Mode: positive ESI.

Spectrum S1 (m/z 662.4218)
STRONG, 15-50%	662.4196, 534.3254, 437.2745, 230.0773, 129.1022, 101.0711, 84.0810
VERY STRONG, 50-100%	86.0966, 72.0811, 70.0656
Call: Tentative composition C31H57N7NaO7+. (p = 0.68). Elutes at 2.5 min.

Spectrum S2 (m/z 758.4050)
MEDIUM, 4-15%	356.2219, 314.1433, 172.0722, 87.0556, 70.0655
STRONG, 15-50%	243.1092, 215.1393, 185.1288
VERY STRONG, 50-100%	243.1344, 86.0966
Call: Tentative composition C32H56N9O12+. (p = 0.85). Elutes at 2.5 min.

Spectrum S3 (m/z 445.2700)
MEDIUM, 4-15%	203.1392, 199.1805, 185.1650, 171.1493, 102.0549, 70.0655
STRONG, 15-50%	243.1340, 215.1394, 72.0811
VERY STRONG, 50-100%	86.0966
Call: Fragments with one fitting formula: 171.1493 C9H19N2O+, 102.0549 C4H8NO2+, 86.0966 C5H12N+, 72.0811 C4H10N+, 70.0655 C4H8N+. Possible markers: 86.0966 (leucine or isoleucine immonium). Formula candidates: C25H37N2O5+ 0.71. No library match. Elutes at 2.6 min.

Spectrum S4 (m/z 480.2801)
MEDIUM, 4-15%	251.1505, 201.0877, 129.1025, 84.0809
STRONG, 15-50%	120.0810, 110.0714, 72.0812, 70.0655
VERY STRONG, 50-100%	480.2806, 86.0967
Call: C21H39N5NaO6+; most likely C21H39N5O6 as [M+Na]+. No structure assigned. Another ion of the same compound would help confirm this. (p = 0.77). Elutes at 2.6 min.

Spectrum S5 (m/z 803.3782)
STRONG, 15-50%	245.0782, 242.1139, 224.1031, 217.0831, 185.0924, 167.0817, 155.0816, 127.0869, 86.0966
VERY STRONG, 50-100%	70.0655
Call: C33H55N8O15+; most likely C33H54N8O15 as [M+H]+. No structure assigned. Class: Polypeptides. (p = 0.78). Elutes at 2.6 min.

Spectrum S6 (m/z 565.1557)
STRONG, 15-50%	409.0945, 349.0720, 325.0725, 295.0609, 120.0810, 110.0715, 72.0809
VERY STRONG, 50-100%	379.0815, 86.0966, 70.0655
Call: Fragments with one fitting formula: 120.0810 C8H10N+, 110.0715 C5H8N3+, 86.0966 C5H12N+, 72.0809 C4H10N+, 70.0655 C4H8N+. Possible markers: 120.0810 (phenylalanine immonium), 110.0715 (histidine immonium), 86.0966 (leucine or isoleucine immonium). Formula: undetermined. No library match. Elutes at 2.6 min.

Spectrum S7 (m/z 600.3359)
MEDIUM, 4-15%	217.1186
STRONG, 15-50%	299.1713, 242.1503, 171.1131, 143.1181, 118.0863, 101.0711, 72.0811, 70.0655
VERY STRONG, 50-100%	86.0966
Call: Fragments with one fitting formula: 171.1131 C8H15N2O2+, 101.0711 C4H9N2O+, 86.0966 C5H12N+, 72.0811 C4H10N+, 70.0655 C4H8N+. Possible markers: 86.0966 (leucine or isoleucine immonium), 70.0655 (proline immonium). Formula: undetermined. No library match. Elutes at 2.6 min.

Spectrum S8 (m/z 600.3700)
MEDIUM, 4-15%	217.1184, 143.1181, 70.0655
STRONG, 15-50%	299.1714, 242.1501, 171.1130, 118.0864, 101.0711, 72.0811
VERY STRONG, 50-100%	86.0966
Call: C27H50N7O8+; most likely C27H49N7O8 as [M+H]+. No structure assigned. (p = 0.75). Elutes at 2.6 min.

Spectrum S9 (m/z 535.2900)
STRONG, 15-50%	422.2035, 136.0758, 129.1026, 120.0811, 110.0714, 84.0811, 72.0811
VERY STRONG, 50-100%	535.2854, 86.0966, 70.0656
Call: Tentative composition C25H39N6O7+. Another ion of the same compound would help confirm this. (p = 0.66). Elutes at 2.6 min.

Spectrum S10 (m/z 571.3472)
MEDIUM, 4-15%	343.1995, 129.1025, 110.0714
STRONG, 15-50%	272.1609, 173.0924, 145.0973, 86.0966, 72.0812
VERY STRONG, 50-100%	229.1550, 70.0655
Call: C26H47N6O8+; most likely C26H46N6O8 as [M+H]+. No structure assigned. (p = 0.73). Elutes at 2.6 min.

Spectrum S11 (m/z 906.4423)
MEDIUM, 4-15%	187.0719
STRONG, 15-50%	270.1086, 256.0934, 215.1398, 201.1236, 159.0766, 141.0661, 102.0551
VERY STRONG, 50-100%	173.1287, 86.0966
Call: C37H64N9O17+; most likely C37H63N9O17 as [M+H]+. No structure assigned. (p = 0.79). Elutes at 2.6 min.

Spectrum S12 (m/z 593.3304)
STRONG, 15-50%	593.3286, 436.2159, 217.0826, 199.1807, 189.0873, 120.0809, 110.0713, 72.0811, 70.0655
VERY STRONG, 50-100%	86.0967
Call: Tentative composition C26H46N6NaO8+. Another ion of the same compound would help confirm this. (p = 0.71). Elutes at 2.6 min.

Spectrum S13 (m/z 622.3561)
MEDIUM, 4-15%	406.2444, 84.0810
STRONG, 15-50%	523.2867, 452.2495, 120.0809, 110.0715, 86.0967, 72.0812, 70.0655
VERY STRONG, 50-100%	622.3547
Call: Fragments with one fitting formula: 120.0809 C8H10N+, 110.0715 C5H8N3+, 86.0967 C5H12N+, 72.0812 C4H10N+, 70.0655 C4H8N+. Possible markers: 120.0809 (phenylalanine immonium), 110.0715 (histidine immonium), 86.0967 (leucine or isoleucine immonium). Formula candidates: C28H52N3O12+ 0.12. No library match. Elutes at 2.6 min.

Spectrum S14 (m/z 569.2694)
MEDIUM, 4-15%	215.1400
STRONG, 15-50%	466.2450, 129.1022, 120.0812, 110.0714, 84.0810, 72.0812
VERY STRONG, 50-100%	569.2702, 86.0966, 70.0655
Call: C26H38N6NaO7+; most likely C26H38N6O7 as [M+Na]+. No structure assigned. Another ion of the same compound would help confirm this. (p = 0.85). Elutes at 2.6 min.

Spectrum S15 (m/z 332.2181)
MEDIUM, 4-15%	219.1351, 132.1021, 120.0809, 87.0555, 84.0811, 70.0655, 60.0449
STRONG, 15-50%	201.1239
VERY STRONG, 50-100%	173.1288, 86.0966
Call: [M+H]+ of C15H29N3O5; a weak lead is Ser-Ile-Leu, CCC(C)C(NC(=O)C(N)CO)C(=O)NC(CC(C)C)C(=O)O or something close to it. (p = 0.51). Elutes at 2.6 min.
Structure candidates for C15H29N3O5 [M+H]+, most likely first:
- Ser-Ile-Ile, CCC(C)C(NC(=O)C(NC(=O)C(N)CO)C(C)CC)C(=O)O, p=16%
- Ser-Ile-Leu, CCC(C)C(NC(=O)C(N)CO)C(=O)NC(CC(C)C)C(=O)O, p=10%
- Ser-Leu-Leu, CC(C)CC(NC(=O)C(CC(C)C)NC(=O)C(N)CO)C(=O)O, p=4%
- Ser-Leu-Ile, CCC(C)C(NC(=O)C(CC(C)C)NC(=O)C(N)CO)C(=O)O, p=4%
- something else, p=66%

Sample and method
Organism: Mus musculus
Acquired on: Q Exactive
Extract: methanol-water (1:1)
Method: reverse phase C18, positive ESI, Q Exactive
Dataset: ABX 3D Mouse Plates 1-16
Keywords: 3DMouse
